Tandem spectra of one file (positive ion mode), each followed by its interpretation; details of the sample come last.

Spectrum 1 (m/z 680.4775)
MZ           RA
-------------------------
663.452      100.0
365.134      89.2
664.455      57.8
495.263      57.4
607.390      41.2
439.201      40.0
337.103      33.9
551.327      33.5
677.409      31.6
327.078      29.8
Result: [M+NH4]+ of C42H63O4P, probably Tris(2,4-di-tert-butylphenyl)phosphate, CC(C)(C)c1ccc(OP(=O)(Oc2ccc(C(C)(C)C)cc2C(C)(C)C)Oc2ccc(C(C)(C)C)cc2C(C)(C)C)c(C(C)(C)C)c1. Observed at 10.2 min.

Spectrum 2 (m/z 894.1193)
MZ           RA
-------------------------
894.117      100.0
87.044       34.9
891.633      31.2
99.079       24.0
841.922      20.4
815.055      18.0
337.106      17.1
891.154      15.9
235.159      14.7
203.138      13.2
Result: Fragments with one fitting formula: 87.044 C4H7O2+. Observed at 10.0 min.

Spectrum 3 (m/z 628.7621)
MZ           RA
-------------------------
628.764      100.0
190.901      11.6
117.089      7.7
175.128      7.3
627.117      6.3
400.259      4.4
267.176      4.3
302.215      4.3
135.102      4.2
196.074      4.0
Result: Likely inorganic or metal-containing ion. This scan alone may not settle the call. Observed at 9.5 min.

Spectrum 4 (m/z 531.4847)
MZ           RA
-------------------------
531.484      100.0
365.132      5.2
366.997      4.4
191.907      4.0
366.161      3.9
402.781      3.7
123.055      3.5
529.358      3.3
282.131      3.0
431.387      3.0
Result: Ion formula C32H64N2NaO2+; adduct and structure open. Another ion of the same compound would help confirm this. Observed at 9.7 min.

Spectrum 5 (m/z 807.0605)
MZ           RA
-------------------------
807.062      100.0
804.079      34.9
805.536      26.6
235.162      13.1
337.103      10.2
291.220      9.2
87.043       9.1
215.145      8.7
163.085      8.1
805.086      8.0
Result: Fragments with one fitting formula: 87.043 C4H7O2+. Observed at 9.4 min.

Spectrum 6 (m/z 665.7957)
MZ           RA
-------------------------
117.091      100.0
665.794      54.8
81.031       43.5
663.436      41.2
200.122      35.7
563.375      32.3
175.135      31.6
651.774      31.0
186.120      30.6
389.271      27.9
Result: Likely inorganic or metal-containing ion. This scan alone may not settle the call. Observed at 10.0 min.

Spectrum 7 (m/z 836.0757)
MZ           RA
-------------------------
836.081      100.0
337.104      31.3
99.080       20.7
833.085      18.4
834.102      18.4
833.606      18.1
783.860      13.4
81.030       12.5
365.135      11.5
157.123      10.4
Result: Fragments with one fitting formula: 157.123 C9H17O2+, 99.080 C6H11O+. Observed at 9.6 min.

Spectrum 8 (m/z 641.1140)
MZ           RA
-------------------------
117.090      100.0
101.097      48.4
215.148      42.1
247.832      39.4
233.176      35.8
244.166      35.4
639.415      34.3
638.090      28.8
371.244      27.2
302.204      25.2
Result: Tentative composition C30H25O16+. This scan alone may not settle the call. Observed at 9.7 min.

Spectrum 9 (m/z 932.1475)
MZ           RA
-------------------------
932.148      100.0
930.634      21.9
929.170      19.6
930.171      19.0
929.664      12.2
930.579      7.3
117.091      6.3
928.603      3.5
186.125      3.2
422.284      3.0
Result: Fragments with one fitting formula: 117.091 C6H13O2+. Observed at 9.5 min.

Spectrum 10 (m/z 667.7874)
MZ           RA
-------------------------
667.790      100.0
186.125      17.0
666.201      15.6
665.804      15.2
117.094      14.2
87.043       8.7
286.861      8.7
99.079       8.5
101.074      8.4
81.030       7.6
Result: Likely inorganic or metal-containing ion. This scan alone may not settle the call. Observed at 9.9 min.

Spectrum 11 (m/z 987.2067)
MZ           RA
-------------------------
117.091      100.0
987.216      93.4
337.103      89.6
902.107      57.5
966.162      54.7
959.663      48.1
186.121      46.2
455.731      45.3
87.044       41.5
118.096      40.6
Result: Fragments with one fitting formula: 117.091 C6H13O2+, 87.044 C4H7O2+. Observed at 9.9 min.

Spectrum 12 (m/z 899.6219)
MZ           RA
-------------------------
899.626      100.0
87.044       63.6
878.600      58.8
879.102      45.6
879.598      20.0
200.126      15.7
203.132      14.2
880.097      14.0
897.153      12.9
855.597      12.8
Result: Fragments with one fitting formula: 87.044 C4H7O2+. Observed at 9.5 min.

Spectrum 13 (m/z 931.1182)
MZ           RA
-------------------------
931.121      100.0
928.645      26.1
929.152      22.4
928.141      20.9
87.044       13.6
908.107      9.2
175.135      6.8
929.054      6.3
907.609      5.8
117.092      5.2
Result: Fragments with one fitting formula: 87.044 C4H7O2+. Observed at 9.6 min.

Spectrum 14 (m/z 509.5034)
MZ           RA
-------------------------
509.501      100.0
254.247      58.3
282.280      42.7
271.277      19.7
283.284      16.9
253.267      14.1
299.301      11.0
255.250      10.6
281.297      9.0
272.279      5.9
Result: [M+H]+ of C32H64N2O2; a weak lead is N-[2-(tetradecanoylamino)ethyl]hexadecanamide, CCCCCCCCCCCCCCCC(=O)NCCNC(=O)CCCCCCCCCCCCC or something close to it. This scan alone may not settle the call. Observed at 9.7 min.
Peak formulas, by exact mass: 509.501 C32H65N2O2+ precursor | 282.280 C18H36NO+ | 254.247 C16H32NO+
Structure candidates for C32H64N2O2 [M+H]+, most likely first: 0.61 N-[2-(tetradecanoylamino)ethyl]hexadecanamide, CCCCCCCCCCCCCCCC(=O)NCCNC(=O)CCCCCCCCCCCCC | 0.39 not listed

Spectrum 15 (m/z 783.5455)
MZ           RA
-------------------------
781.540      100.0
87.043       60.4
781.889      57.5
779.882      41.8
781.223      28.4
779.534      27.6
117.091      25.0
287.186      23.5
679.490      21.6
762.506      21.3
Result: Fragments with one fitting formula: 117.091 C6H13O2+, 87.043 C4H7O2+. Observed at 9.7 min.

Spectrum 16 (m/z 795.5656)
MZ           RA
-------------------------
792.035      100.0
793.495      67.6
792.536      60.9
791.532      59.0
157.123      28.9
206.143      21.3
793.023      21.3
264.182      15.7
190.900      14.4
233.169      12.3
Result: Fragments with one fitting formula: 157.123 C9H17O2+. Observed at 9.4 min.

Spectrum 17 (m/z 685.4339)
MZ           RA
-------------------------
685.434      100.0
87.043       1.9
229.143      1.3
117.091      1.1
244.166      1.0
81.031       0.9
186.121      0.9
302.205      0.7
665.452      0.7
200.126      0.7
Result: Tentative composition C42H63NaO4P+. Another ion of the same compound would help confirm this. Observed at 10.2 min.

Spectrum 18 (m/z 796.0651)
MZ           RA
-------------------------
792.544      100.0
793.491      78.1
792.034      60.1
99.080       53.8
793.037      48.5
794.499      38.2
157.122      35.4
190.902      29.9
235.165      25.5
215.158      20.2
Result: Fragments with one fitting formula: 99.080 C6H11O+. Observed at 9.4 min.

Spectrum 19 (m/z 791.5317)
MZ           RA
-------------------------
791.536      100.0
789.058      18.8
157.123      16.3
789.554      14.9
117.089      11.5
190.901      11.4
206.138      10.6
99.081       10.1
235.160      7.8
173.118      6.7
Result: Fragments with one fitting formula: 173.118 C9H17O3+, 99.081 C6H11O+. Observed at 9.4 min.

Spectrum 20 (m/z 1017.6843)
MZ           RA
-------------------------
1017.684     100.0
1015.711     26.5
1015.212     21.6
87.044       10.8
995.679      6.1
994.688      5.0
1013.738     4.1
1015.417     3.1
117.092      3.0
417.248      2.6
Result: Fragments with one fitting formula: 87.044 C4H7O2+. Observed at 10.2 min.

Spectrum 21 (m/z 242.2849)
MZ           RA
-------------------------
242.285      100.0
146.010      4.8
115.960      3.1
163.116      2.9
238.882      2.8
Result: Tentative composition C16H36N+. Observed at 9.8 min.

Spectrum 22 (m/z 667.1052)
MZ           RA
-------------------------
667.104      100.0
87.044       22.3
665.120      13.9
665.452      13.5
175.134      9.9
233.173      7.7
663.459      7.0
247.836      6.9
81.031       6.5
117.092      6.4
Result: Likely inorganic or metal-containing ion. This scan alone may not settle the call. Observed at 10.0 min.

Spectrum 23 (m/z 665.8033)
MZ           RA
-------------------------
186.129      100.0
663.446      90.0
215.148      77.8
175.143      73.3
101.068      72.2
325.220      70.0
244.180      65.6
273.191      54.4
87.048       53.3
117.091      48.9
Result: Likely inorganic or metal-containing ion. This scan alone may not settle the call. Observed at 9.9 min.

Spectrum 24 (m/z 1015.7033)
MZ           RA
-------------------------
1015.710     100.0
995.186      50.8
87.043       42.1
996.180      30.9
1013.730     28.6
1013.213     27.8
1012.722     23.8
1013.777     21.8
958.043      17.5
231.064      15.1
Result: Fragments with one fitting formula: 87.043 C4H7O2+. Observed at 10.2 min.

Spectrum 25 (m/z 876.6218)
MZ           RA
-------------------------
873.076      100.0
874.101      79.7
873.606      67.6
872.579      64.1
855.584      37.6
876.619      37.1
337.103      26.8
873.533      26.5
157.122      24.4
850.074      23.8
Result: Fragments with one fitting formula: 157.122 C9H17O2+. Observed at 9.9 min.

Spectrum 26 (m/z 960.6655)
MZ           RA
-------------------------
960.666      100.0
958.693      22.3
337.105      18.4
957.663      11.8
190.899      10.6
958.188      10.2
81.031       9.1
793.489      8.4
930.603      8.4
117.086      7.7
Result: Unassigned. Observed at 9.7 min.

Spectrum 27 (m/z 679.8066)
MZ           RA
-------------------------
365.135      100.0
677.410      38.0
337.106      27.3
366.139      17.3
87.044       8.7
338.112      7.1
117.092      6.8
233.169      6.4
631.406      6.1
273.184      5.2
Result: Fragments with one fitting formula: 117.092 C6H13O2+, 87.044 C4H7O2+. Observed at 10.2 min.

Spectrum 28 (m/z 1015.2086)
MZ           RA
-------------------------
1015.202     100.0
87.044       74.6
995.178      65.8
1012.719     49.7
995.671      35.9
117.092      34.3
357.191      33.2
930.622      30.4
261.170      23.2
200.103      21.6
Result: Fragments with one fitting formula: 87.044 C4H7O2+. Observed at 10.2 min.

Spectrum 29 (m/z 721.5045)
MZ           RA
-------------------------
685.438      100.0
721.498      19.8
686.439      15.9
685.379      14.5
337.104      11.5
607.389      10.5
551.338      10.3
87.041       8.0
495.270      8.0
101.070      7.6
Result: Tentative composition C44H70N2O4P+. Another ion of the same compound would help confirm this. Some main peaks are unassigned, so the spectrum may be mixed. Observed at 10.2 min.

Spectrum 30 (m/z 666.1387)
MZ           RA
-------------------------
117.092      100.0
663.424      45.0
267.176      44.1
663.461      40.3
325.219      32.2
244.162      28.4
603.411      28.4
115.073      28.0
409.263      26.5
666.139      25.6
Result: Likely inorganic or metal-containing ion. This scan alone may not settle the call. Observed at 9.9 min.

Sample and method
MS platform: maXis
Sample metadata: run type: pooled QC
Study: Danone fermentation study
